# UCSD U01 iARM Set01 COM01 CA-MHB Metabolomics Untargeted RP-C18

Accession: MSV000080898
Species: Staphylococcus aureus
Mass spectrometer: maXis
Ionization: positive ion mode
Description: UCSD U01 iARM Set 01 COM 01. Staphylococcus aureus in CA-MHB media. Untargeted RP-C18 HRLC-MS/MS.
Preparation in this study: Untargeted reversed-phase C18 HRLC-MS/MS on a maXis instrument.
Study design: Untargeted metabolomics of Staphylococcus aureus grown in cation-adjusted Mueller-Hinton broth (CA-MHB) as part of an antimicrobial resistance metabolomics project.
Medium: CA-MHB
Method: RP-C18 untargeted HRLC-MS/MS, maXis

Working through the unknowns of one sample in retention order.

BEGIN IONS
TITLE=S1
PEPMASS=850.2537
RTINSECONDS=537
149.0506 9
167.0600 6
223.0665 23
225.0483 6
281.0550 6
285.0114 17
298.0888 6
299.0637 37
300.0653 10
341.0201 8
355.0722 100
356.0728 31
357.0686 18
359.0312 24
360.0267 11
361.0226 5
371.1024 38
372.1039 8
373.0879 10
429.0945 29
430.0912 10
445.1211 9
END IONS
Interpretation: Likely siloxane background ion.

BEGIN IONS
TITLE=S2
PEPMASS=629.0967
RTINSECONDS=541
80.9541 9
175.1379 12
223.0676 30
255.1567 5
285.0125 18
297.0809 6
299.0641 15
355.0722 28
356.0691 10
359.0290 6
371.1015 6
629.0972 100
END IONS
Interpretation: Likely siloxane background ion.

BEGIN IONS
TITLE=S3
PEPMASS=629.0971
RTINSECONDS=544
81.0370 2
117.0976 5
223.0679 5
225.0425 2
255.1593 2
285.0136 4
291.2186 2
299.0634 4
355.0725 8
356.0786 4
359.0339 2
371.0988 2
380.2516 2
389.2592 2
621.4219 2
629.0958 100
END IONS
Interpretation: Likely siloxane background ion. A better scan would help confirm this.

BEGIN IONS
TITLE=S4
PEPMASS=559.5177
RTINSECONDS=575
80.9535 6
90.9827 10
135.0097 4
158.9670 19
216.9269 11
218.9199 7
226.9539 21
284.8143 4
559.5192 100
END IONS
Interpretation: Likely inorganic or metal-containing ion.

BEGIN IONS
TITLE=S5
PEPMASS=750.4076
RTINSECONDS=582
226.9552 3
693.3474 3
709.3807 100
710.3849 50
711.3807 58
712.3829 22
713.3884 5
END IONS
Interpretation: Formula candidates: C37H61NNaO13+ (86% of fragment height). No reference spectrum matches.

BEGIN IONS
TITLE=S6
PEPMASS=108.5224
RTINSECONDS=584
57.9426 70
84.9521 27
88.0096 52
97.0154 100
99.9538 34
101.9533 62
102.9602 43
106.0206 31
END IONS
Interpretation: Likely inorganic or metal-containing ion. A better scan would help confirm this.

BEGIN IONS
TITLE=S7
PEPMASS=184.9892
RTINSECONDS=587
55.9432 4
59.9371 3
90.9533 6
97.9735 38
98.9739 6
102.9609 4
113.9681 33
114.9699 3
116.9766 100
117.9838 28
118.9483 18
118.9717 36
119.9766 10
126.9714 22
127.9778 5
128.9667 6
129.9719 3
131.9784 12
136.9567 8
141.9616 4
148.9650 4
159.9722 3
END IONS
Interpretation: Likely inorganic or metal-containing ion.
